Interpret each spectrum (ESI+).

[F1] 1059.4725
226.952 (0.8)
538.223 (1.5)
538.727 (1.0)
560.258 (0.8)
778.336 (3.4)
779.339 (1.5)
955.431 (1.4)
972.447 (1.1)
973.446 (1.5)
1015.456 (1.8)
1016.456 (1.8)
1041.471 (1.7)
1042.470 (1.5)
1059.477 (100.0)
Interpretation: Mass differences fit H2O to 1041.471. [M+Na]+ of C54H68N8O13; a weak lead is CCCC=Cc1ccccc1C=CC(=O)NC1C(=O)N(C)C(=Cc2ccc(O)cc2)C(=O)NC(CC(C)C)C(=O)NC(Cc2ccccc2)C(=O)NC(C(C)O)C(=O)NC(CC(N)=O)C(=O)NC(CO)C(=O)OC1C or something close to it. Elutes at 605 s.
Possible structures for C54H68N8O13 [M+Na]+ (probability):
  CCCC=Cc1ccccc1C=CC(=O)NC1C(=O)N(C)C(=Cc2ccc(O)cc2)C(=O)NC(CC(C)C)C(=O)NC(Cc2ccccc2)C(=O)NC(C(C)O)C(=O)NC(CC(N)=O)C(=O)NC(CO)C(=O)OC1C 0.58
  none of these 0.42

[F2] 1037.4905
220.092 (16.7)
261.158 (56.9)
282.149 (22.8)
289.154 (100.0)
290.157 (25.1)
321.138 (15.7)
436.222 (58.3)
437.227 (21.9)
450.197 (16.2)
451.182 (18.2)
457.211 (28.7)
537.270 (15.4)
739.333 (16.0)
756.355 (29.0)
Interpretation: Likely CCCC=Cc1ccccc1C=CC(=O)NC1C(=O)N(C)C(=Cc2ccc(O)cc2)C(=O)NC(CC(C)C)C(=O)NC(Cc2ccccc2)C(=O)NC(C(C)O)C(=O)NC(CC(N)=O)C(=O)NC(CO)C(=O)OC1C or a close isomer (C54H68N8O13, [M+H]+). Likely class: Peptidomimetics. Elutes at 606 s.
Possible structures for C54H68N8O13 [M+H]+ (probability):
  CCCC=Cc1ccccc1C=CC(=O)NC1C(=O)N(C)C(=Cc2ccc(O)cc2)C(=O)NC(CC(C)C)C(=O)NC(Cc2ccccc2)C(=O)NC(C(C)O)C(=O)NC(CC(N)=O)C(=O)NC(CO)C(=O)OC1C 0.78
  none of these 0.22

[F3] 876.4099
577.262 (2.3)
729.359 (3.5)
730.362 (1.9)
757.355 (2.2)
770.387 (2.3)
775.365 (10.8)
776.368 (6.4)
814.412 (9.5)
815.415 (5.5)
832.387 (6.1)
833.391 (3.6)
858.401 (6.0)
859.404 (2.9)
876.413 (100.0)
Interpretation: Mass differences fit H2O to 858.401, C6H10O4 to 730.362. Formula: undetermined. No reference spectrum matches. Elutes at 660 s.

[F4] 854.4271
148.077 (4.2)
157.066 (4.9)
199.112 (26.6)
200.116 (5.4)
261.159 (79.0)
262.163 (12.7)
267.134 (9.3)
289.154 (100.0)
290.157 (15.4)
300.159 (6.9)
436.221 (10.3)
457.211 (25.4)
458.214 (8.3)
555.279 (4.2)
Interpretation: Best ion formula, uncertain: C47H60N5O10+. Elutes at 660 s.
Possible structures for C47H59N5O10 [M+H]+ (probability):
  CCCC=Cc1ccccc1C=CC(=O)NC(C(=O)N(C)C(=Cc1ccc(O)cc1)C(=O)NC(CC(C)C)C(=O)NC(Cc1ccccc1)C(=O)NC(C(=O)O)C(C)O)C(C)O 0.40
  none of these 0.60

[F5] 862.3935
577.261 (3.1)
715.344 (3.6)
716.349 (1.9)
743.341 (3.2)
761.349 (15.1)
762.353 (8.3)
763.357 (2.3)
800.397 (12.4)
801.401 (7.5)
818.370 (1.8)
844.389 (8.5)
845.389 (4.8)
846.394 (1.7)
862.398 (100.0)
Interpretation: Mass differences fit H2O to 844.389. Likely formula C46H57N5O10 ([M+Na]+, ion C46H57N5NaO10+). Another ion of the same compound would help confirm this. Elutes at 662 s.

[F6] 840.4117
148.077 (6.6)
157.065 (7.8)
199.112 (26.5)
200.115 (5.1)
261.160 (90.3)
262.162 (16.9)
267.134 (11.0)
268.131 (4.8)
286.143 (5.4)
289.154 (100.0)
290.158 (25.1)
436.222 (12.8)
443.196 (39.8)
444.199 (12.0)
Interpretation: [M+H]+ of C46H57N5O10; a weak lead is CCCC=Cc1ccccc1C=CC(=O)NC(CO)C(=O)N(C)C(=Cc1ccc(O)cc1)C(=O)NC(CC(C)C)C(=O)NC(Cc1ccccc1)C(=O)NC(C(=O)O)C(C)O or something close to it. Likely class: Carboxylic acids and derivatives. Elutes at 663 s.
Possible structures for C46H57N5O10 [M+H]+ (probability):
  CCCC=Cc1ccccc1C=CC(=O)NC(CO)C(=O)N(C)C(=Cc1ccc(O)cc1)C(=O)NC(CC(C)C)C(=O)NC(Cc1ccccc1)C(=O)NC(C(=O)O)C(C)O 0.40
  none of these 0.60

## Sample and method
Organism: Streptomyces
MS platform: Bruker maXis ESI Quadrupole TOF
Study design: Extracts of many Streptomyces strains, mostly insect-associated, were profiled by untargeted LC-MS metabolomics to compare chemical diversity. Each run is a different strain grown on agar, so the design is a strain survey without defined replicate groups.
Extract: methanol, solid phase extraction
Material: agar culture extract
Medium: YPM agar
